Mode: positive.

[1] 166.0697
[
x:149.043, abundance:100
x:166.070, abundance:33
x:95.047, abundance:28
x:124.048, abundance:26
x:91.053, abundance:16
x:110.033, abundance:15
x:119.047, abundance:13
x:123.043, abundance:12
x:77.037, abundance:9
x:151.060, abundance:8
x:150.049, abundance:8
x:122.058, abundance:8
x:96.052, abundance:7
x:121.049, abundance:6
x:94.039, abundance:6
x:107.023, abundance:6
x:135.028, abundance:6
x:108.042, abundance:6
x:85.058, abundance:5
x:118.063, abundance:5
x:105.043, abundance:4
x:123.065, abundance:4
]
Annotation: Reads as siloxane background ion. This scan alone may not settle the call. RT 0.3 min.

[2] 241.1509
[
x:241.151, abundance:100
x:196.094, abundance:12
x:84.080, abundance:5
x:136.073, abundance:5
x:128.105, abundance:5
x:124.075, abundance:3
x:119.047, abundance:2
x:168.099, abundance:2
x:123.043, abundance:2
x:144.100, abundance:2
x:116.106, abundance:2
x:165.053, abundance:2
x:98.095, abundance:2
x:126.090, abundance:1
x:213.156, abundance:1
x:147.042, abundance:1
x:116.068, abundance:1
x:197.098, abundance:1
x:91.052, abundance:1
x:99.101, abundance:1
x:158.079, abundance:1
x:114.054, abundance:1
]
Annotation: Losses from the precursor: CO to 213.156, C2H7N to 196.094. RT 0.3 min.

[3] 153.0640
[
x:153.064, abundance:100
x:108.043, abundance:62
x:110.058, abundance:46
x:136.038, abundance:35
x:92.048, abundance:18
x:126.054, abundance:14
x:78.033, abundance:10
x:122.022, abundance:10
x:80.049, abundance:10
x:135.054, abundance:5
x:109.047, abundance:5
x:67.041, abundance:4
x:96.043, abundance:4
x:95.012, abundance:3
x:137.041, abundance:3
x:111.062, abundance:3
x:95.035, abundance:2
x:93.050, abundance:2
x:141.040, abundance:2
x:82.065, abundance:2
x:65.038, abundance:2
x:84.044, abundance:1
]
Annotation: Losses from the precursor: NH3 to 136.038, HCN to 126.054, HNCO to 110.058, CH3NO to 108.043. Low-mass fragments fit 80.049 C5H6N+. RT 0.4 min.

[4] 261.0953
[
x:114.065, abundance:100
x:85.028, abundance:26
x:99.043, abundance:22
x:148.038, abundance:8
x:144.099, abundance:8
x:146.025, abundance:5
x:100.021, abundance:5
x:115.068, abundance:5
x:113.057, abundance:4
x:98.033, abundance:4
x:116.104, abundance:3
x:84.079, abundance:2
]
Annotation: Losses from the precursor: C6H10O5 to 99.043. Low-mass fragments fit 85.028 C4H5O2+. RT 0.4 min.

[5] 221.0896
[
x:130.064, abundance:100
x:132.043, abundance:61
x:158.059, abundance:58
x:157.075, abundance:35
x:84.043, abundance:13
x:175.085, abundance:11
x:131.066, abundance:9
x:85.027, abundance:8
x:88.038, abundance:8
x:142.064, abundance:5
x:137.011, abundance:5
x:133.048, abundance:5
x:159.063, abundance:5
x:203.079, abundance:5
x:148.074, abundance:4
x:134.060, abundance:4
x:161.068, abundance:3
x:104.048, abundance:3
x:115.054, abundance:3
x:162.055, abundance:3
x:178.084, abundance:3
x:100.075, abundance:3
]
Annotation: Ion C9H14N2NaO3+, likely [M+Na]+ of C9H14N2O3; structure open. Another ion of the same compound would help confirm this. RT 0.4 min.
Annotated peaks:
130.064: C7H9NNa+
148.074: C7H11NNaO+
157.075: C8H10N2Na+
158.059: C8H9NNaO+
175.085: C8H12N2NaO+
203.079: C9H12N2NaO2+

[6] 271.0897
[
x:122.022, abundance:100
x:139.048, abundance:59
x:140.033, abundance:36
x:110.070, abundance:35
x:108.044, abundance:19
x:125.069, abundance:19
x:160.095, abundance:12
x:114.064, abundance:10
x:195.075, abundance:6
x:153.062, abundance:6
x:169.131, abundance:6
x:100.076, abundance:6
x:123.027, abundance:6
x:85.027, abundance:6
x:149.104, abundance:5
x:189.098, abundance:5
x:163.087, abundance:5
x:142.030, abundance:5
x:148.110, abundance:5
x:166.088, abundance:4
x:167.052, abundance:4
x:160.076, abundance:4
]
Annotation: Losses from the precursor: C5H8O4 to 139.048. Low-mass fragments fit 108.044 C6H6NO+, 100.076 C5H10NO+. RT 0.4 min.

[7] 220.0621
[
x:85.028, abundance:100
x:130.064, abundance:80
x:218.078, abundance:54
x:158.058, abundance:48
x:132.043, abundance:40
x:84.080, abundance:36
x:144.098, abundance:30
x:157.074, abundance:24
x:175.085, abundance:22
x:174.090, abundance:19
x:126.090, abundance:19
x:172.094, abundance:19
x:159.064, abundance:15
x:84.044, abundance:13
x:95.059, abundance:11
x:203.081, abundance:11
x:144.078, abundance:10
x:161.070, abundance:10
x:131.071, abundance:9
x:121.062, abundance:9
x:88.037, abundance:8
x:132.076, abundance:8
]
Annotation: Likely calcium adduct ion: CaC8H12N4O+. RT 0.4 min.

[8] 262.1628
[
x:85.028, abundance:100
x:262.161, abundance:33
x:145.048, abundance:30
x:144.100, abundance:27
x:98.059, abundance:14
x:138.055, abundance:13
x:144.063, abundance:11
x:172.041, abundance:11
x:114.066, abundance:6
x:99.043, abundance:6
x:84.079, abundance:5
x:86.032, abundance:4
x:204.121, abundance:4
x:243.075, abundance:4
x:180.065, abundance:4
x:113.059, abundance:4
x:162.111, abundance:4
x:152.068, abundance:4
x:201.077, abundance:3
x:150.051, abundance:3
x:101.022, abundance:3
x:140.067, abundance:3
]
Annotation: Low-mass fragments fit 114.066 C4H8N3O+. RT 0.5 min.

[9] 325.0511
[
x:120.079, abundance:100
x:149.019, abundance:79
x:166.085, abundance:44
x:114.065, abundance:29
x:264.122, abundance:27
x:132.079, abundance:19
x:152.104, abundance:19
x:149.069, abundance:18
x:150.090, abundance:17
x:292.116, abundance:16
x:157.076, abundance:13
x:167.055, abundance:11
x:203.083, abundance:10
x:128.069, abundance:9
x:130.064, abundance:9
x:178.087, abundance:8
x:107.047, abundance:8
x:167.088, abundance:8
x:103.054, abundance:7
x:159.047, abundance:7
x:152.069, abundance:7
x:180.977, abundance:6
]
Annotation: Losses from the precursor: C6H8O6 to 149.019. Low-mass fragments fit 103.054 C8H7+. RT 0.5 min.

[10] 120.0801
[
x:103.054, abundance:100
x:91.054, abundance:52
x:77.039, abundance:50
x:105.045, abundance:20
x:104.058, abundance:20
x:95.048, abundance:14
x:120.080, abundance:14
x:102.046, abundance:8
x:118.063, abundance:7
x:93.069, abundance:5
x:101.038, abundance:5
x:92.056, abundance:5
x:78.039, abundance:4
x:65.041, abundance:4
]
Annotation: Losses from the precursor: NH3 to 103.054. Low-mass fragments fit 103.054 C8H7+, 91.054 C7H7+, 77.039 C6H5+. RT 0.5 min.

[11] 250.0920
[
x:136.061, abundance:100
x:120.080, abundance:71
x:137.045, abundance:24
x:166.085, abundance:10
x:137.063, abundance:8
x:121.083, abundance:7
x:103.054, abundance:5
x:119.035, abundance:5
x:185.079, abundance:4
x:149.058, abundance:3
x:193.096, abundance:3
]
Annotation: Tentative formulas, best first: C9H16NO7+ (51% of fragment height). If right, neutral C9H15NO7, [M+H]+. Under C9H16NO7+: assigned ions: 137.045 C4H9O5+, 136.061 C4H10NO4+, 120.080 C8H10N+, 119.035 C4H7O4+, 103.054 C8H7+. RT 0.6 min.

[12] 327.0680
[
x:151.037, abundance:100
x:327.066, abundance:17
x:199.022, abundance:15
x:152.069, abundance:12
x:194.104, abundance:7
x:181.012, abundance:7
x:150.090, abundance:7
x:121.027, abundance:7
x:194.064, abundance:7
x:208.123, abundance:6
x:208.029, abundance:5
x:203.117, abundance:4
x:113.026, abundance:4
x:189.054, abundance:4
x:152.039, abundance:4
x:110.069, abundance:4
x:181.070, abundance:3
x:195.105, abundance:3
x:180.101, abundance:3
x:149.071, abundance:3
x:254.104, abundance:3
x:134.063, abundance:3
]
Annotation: Best ion formula, uncertain: C12H16NaO9+. Another ion of the same compound would help confirm this. RT 0.7 min.
Annotated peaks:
121.027: C5H6NaO2+
151.037: C6H8NaO3+
189.054: C11H9O3+
199.022: C6H8NaO6+
327.066: C12H16NaO9+ (precursor)

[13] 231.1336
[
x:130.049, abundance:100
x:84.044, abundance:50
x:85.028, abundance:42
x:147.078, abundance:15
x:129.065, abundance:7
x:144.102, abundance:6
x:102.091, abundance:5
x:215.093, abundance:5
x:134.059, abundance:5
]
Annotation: [M+H]+ of C10H18N2O4; best candidate, uncertain: valerylglutamine, CCCCC(=O)NC(CCC(N)=O)C(=O)O. Likely class: Carboxylic acids and derivatives. RT 1.0 min.
Annotated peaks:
84.044: C4H6NO+
85.028: C4H5O2+
102.091: C5H12NO+
129.065: C5H9N2O2+
130.049: C5H8NO3+
144.102: C7H14NO2+
Structure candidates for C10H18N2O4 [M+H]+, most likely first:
valerylglutamine, CCCCC(=O)NC(CCC(N)=O)C(=O)O: 59%
isovalerylglutamine, CC(C)CC(=O)NC(CCC(N)=O)C(=O)O: 17%
other: 24%

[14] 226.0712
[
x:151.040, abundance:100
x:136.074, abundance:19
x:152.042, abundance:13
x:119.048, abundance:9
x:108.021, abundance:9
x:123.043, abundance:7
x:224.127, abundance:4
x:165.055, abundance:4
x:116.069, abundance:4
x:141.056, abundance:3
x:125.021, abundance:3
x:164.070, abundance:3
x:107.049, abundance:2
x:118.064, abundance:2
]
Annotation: The ion is C10H12NO5+. This scan alone may not settle the call. RT 1.2 min.

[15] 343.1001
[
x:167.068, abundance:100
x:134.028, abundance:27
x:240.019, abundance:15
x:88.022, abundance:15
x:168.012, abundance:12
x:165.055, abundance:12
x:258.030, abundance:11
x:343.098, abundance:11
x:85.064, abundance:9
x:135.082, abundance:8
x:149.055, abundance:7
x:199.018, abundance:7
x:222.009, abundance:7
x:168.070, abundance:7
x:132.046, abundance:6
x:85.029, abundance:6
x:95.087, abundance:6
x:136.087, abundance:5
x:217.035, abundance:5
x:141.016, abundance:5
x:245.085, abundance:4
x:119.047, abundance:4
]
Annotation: Ion C13H20NaO9+, likely [M+Na]+ of C13H20O9; structure open. Another ion of the same compound would help confirm this. RT 1.4 min.
Annotated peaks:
85.029: C4H5O2+
85.064: C5H9O+
141.016: C4H6NaO4+
165.055: C9H9O3+
167.068: C7H12NaO3+
217.035: C8H9O7+
343.098: C13H20NaO9+ (precursor)

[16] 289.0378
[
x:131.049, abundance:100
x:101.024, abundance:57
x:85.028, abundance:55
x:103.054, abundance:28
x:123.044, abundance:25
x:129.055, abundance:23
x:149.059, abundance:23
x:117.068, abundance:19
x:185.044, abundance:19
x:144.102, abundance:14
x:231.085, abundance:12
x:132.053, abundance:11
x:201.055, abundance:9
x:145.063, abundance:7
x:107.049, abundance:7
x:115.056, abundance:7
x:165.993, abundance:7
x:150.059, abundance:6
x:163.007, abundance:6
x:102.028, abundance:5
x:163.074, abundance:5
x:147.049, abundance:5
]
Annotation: Best ion formula, uncertain: C11H13O7S+. RT 1.6 min.
Annotated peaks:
85.028: C4H5O2+
101.024: C4H5O3+
103.054: C8H7+
107.049: C7H7O+
123.044: C7H7O2+
129.055: C6H9O3+
131.049: C9H7O+
149.059: C9H9O2+
185.044: C8H9O5+

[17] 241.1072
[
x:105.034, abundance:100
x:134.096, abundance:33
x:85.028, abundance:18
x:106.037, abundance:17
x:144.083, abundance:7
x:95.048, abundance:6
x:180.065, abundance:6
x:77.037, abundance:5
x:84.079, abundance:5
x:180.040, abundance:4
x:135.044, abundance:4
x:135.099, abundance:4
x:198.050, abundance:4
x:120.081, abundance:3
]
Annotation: Low-mass fragments fit 134.096 C9H12N+, 85.028 C4H5O2+. RT 1.7 min.

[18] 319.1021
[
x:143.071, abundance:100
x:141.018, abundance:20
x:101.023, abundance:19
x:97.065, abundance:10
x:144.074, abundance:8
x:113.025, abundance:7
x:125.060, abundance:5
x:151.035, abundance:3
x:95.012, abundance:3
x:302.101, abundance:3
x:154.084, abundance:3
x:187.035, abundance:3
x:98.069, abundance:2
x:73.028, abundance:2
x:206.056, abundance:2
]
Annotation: Ion C13H19O9+, likely [M+H]+ of C13H18O9; structure open. RT 1.8 min.
Annotated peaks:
97.065: C6H9O+
101.023: C4H5O3+
125.060: C7H9O2+
141.018: C6H5O4+
143.071: C7H11O3+
Structure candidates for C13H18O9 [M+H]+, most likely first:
CCC1OC(C)=C(OC2OC(C(=O)O)C(O)C(O)C2O)C1=O (in silico): 11%
CC1=C(OC2OC(C(=O)O)C(O)C(O)C2O)C(=O)CC(C)O1 (in silico): 4%
other: 85%

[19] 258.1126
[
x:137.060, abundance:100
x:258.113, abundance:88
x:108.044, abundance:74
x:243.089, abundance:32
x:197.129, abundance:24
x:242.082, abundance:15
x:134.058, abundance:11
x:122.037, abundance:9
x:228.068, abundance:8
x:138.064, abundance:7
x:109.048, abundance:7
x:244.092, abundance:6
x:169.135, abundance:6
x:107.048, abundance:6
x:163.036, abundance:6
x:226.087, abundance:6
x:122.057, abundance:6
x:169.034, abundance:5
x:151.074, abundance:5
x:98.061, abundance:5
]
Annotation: Tentative formulas, best first: C15H16NO3+ (48% of fragment height). If right, neutral C15H15NO3, [M+H]+. Under C15H16NO3+: fragment formulas: 242.082 C14H12NO3+, 226.087 C14H12NO2+, 137.060 C8H9O2+, 108.044 C6H6NO+, 98.061 C5H8NO+. RT 1.8 min.

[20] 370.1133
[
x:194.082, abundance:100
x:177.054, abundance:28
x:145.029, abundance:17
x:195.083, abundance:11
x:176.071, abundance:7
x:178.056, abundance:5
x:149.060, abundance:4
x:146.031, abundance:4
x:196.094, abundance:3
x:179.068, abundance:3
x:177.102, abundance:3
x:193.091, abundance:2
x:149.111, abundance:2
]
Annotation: Ion C16H20NO9+, likely [M+H]+ of C16H19NO9; structure open. RT 2.3 min.
Annotated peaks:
145.029: C9H5O2+
149.060: C9H9O2+
176.071: C10H10NO2+
177.054: C10H9O3+
194.082: C10H12NO3+
Structure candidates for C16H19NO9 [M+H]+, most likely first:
COc1cc(C=CC(N)=O)ccc1OC1OC(C(=O)O)C(O)C(O)C1O (in silico): 14%
other: 86%

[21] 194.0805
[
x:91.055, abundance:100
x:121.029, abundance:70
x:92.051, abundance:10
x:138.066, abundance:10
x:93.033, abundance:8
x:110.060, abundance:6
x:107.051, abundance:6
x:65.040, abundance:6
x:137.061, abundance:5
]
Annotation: Best ion formula, uncertain: C10H12NO3+. This scan alone may not settle the call. RT 2.3 min.
Annotated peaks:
91.055: C7H7+
93.033: C6H5O+
110.060: C6H8NO+
121.029: C7H5O2+

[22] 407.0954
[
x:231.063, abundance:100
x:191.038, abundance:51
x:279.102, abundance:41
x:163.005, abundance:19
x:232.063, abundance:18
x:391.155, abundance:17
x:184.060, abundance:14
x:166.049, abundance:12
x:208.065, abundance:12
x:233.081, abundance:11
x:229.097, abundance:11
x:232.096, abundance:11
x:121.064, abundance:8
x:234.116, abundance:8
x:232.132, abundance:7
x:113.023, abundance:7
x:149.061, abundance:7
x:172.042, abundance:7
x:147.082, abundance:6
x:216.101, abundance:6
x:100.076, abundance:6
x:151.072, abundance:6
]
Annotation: Best ion formula, uncertain: C17H20NaO10+. Another ion of the same compound would help confirm this. RT 2.5 min.

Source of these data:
Source: Homo sapiens
Acquired on: maXis
Study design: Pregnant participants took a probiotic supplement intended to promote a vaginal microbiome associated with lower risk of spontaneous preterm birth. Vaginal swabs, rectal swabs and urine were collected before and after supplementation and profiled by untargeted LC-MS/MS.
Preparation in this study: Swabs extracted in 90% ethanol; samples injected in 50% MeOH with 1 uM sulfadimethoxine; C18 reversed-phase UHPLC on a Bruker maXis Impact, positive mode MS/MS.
This injection: treatment: before probiotic supplement; material: urine; clinical group: pregnant; method: C18 RP-UHPLC, positive, Bruker maXis Impact
Project: Seed - Probiotic Supplement During Pregnancy
Tags: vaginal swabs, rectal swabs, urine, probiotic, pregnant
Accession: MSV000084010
